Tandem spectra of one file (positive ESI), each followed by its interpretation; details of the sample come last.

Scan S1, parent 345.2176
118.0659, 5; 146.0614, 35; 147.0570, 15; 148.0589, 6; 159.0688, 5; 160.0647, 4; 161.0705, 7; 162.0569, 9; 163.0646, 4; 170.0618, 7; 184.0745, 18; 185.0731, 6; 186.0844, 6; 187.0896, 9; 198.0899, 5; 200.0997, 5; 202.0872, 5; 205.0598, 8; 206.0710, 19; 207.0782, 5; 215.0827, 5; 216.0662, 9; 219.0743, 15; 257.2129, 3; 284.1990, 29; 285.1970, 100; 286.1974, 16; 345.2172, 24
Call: Likely formula C20H28N2O3 ([M+H]+, ion C20H29N2O3+). Retention 318 s.

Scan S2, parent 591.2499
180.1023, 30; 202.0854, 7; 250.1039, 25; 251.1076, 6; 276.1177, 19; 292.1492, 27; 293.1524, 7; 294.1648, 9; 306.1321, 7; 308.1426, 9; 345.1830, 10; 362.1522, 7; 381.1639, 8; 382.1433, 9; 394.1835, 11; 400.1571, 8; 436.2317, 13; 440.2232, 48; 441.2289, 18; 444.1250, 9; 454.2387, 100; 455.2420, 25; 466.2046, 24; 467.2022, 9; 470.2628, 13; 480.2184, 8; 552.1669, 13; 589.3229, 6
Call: Likely formula C33H35FN2O7 ([M+H]+, ion C33H36FN2O7+). Class: Pyrroles. Retention 320 s.
Chance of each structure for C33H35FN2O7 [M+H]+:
  CC(C)c1c(C(=O)Nc2ccc(O)cc2O)c(-c2ccccc2)c(-c2ccc(F)cc2)n1CCC(O)CC(O)CC(=O)O, p=0.35
  CC(C)c1c(C(=O)Nc2ccccc2)c(-c2ccccc2)c(-c2ccc(F)cc2)n1CCC(O)CC(O)C(O)(O)C(=O)O, p=0.04
  CC(C)c1c(C(=O)Nc2ccccc2O)c(-c2ccccc2)c(-c2ccc(F)cc2)n1CCC(O)C(O)C(O)CC(=O)O (in silico), p=0.04
  CC(C)c1c(C(=O)Nc2ccc(O)cc2)c(-c2ccccc2)c(-c2ccc(F)cc2)n1CCC(O)CC(O)C(O)C(=O)O (in silico), p=0.04
  other, p=0.53

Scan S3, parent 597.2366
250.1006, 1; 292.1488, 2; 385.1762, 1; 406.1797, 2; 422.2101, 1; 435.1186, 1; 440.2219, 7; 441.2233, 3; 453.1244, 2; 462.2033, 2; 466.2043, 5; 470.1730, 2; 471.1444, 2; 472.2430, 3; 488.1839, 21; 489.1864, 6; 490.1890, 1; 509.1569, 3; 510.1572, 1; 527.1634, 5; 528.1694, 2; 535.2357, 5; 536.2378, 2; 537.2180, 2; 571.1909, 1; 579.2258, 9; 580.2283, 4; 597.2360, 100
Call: Likely ortho-Hydroxyatorvastatin, CC(C)c1c(C(=O)Nc2ccccc2O)c(-c2ccccc2)c(-c2ccc(F)cc2)n1CCC(O)CC(O)CC(=O)O or a close isomer (C33H35FN2O6, [M+Na]+). Class: Pyrroles. Retention 338 s.
Chance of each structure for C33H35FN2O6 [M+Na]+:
  ortho-Hydroxyatorvastatin, CC(C)c1c(C(=O)Nc2ccccc2O)c(-c2ccccc2)c(-c2ccc(F)cc2)n1CCC(O)CC(O)CC(=O)O, p=0.18
  para-Hydroxyatorvastatin, CC(C)c1c(C(=O)Nc2ccc(O)cc2)c(-c2ccccc2)c(-c2ccc(F)cc2)n1CCC(O)CC(O)CC(=O)O, p=0.14
  other, p=0.68

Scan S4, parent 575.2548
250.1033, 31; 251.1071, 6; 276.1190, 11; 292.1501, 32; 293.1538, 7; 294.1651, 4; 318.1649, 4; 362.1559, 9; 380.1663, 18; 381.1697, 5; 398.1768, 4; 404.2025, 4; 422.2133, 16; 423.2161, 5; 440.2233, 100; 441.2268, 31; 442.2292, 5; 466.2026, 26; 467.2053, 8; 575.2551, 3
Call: [M+H]+ of C33H35FN2O6; best candidate, uncertain: ortho-Hydroxyatorvastatin, CC(C)c1c(C(=O)Nc2ccccc2O)c(-c2ccccc2)c(-c2ccc(F)cc2)n1CCC(O)CC(O)CC(=O)O. Class: Pyrroles. Retention 339 s.
Chance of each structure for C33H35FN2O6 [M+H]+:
  ortho-Hydroxyatorvastatin, CC(C)c1c(C(=O)Nc2ccccc2O)c(-c2ccccc2)c(-c2ccc(F)cc2)n1CCC(O)CC(O)CC(=O)O, p=0.57
  para-Hydroxyatorvastatin, CC(C)c1c(C(=O)Nc2ccc(O)cc2)c(-c2ccccc2)c(-c2ccc(F)cc2)n1CCC(O)CC(O)CC(=O)O, p=0.33
  CC(C)c1c(C(=O)Nc2cccc(O)c2)c(-c2ccccc2)c(-c2ccc(F)cc2)n1CCC(O)CC(O)CC(=O)O, p=0.06
  other, p=0.04

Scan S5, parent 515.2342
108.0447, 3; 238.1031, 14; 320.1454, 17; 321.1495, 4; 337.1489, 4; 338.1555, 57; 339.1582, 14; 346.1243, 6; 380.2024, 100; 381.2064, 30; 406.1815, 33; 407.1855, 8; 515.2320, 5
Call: Likely formula C31H31FN2O4 ([M+H]+, ion C31H32FN2O4+). Retention 339 s.
Chance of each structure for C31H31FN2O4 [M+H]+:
  CC(C)c1c(C(=O)Nc2ccc(O)cc2)c(-c2ccccc2)c(-c2ccc(F)cc2)n1CCCCC(=O)O (in silico), p=0.16
  other, p=0.84

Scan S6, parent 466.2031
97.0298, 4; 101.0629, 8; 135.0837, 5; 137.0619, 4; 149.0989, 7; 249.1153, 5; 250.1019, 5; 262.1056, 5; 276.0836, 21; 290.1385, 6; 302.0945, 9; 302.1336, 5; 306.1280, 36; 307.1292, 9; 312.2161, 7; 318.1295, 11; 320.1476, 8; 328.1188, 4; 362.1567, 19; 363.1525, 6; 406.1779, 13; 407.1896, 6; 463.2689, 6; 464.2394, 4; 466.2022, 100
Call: Likely formula C27H28FNO5 ([M+H]+, ion C27H29FNO5+). A better scan would help confirm this. Retention 340 s.
Chance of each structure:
  CC(C)c1c(C(=O)O)c(-c2ccccc2)c(-c2ccc(F)cc2)n1CCC1CC(O)CC(=O)O1 as [M+H]+, p=0.07
  CC(C)n1c(CCC2CC(O)CC(=O)O2)c(-c2ccc(F)cc2)c(-c2ccccc2)c1C(=O)O as [M+H]+, p=0.06
  CC(C)c1c2c(c(-c3ccc(F)cc3)n1CCC(O)CC(O)CC(=O)O)-c1ccccc1C2=O as [M+H]+ (in silico), p=0.06
  CC(C)c1c(C(=O)O)c(-c2ccccc2)c(-c2ccc(F)cc2)n1CCC(O)CC(O)CC(=O)O as [M+H-H2O]+, p=0.03
  other, p=0.78

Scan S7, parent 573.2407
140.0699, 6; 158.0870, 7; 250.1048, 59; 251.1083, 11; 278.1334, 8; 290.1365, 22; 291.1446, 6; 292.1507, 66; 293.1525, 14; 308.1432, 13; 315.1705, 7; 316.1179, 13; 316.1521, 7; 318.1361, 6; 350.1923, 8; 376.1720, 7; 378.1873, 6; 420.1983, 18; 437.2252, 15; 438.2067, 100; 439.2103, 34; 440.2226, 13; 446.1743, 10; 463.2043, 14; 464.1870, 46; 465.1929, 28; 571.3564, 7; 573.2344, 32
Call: Likely formula C33H33FN2O6 ([M+H]+, ion C33H34FN2O6+). A better scan would help confirm this. Retention 349 s.

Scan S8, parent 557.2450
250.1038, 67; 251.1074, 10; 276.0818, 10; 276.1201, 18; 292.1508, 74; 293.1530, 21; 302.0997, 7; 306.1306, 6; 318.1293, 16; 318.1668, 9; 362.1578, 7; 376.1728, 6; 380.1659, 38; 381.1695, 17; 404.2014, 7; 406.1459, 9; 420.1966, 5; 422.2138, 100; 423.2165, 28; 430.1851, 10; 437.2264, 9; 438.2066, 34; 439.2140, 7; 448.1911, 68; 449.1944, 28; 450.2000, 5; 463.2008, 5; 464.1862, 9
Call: Tentatively O-Hydroxyatorvastatin lactone, CC(C)c1c(C(=O)Nc2ccccc2O)c(-c2ccccc2)c(-c2ccc(F)cc2)n1CCC1CC(O)CC(=O)O1 or a related isomer (C33H33FN2O5, [M+H]+). Class: Pyrroles. Retention 357 s.
Chance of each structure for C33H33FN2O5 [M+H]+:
  O-Hydroxyatorvastatin lactone, CC(C)c1c(C(=O)Nc2ccccc2O)c(-c2ccccc2)c(-c2ccc(F)cc2)n1CCC1CC(O)CC(=O)O1, p=0.14
  P-Hydroxyatorvastatin lactone, CC(C)c1c(C(=O)Nc2ccc(O)cc2)c(-c2ccccc2)c(-c2ccc(F)cc2)n1CCC1CC(O)CC(=O)O1, p=0.09
  other, p=0.77

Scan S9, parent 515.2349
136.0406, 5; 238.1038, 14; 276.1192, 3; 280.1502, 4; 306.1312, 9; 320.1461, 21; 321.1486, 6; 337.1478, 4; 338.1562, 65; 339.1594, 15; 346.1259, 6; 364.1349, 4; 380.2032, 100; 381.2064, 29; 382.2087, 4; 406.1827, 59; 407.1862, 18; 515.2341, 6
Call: Likely formula C31H31FN2O4 ([M+H]+, ion C31H32FN2O4+). Retention 379 s.
Chance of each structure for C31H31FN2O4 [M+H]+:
  CC(C)c1c(C(=O)Nc2ccc(O)cc2)c(-c2ccccc2)c(-c2ccc(F)cc2)n1CCCCC(=O)O (in silico), p=0.16
  other, p=0.84

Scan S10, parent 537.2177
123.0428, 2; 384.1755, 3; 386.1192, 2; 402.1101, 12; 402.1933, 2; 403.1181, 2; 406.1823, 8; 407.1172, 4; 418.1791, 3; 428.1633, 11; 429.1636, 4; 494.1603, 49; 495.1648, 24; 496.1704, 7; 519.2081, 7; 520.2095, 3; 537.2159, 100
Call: Likely formula C31H31FN2O4 ([M+Na]+, ion C31H31FN2NaO4+). This ion alone may not settle the call. Retention 379 s.

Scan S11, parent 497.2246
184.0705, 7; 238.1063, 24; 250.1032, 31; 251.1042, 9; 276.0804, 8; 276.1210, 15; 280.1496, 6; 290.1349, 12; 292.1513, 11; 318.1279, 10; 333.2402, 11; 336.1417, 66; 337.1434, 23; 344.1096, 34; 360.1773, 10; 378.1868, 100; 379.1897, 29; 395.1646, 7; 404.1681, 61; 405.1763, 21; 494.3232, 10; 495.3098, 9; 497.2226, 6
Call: Likely formula C31H29FN2O3 ([M+H]+, ion C31H30FN2O3+). Class: Pyrroles. Retention 382 s.

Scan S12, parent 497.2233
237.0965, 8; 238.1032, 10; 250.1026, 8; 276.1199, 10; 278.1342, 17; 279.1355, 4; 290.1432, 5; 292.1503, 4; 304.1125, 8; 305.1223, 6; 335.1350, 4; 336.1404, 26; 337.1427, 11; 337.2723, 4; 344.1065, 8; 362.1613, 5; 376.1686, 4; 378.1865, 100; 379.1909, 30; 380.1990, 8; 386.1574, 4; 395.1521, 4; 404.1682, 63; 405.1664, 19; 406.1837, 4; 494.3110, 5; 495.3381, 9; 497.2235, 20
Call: Likely formula C31H29FN2O3 ([M+H]+, ion C31H30FN2O3+). Class: Pyrroles. Retention 384 s.

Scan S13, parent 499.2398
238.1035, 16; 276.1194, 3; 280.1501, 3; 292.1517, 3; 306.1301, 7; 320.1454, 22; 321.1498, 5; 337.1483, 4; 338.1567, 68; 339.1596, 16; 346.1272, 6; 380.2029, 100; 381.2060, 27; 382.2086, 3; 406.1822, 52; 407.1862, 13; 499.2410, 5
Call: [M+H]+ of C31H31FN2O3, probably CC(C)c1c(C(=O)Nc2ccccc2)c(-c2ccccc2)c(-c2ccc(F)cc2)n1CCCCC(=O)O. Class: Pyrroles. Retention 388 s.
Chance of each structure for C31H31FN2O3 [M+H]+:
  CC(C)c1c(C(=O)Nc2ccccc2)c(-c2ccccc2)c(-c2ccc(F)cc2)n1CCCCC(=O)O, p=0.74
  other, p=0.26

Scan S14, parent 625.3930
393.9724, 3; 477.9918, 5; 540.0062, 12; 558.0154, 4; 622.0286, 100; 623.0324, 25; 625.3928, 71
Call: Composition C32H58NaO10+; not identified further. This ion alone may not settle the call. Much of the strong signal is not assigned to this ion. Retention 395 s.

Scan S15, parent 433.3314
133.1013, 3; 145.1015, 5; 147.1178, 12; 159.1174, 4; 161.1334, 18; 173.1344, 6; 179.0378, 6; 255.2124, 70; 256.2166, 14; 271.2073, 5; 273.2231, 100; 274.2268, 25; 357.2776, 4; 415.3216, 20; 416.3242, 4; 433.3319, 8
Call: Tentatively Barbourgenin, CC1C2C(CC3C4CCC5CC(O)CCC5(C)C4CCC32C)OC12CCC(CO)CO2 or a related isomer (C27H44O4, [M+H]+). Retention 412 s.

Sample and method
Organism: Homo sapiens
Acquired on: maXis
Preparation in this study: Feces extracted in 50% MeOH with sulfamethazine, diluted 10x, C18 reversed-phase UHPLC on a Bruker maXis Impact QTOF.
Material: feces
Method: C18 RP-UHPLC, Bruker maXis Impact
Treatment: no buffer
Extract: 50% methanol
Clinical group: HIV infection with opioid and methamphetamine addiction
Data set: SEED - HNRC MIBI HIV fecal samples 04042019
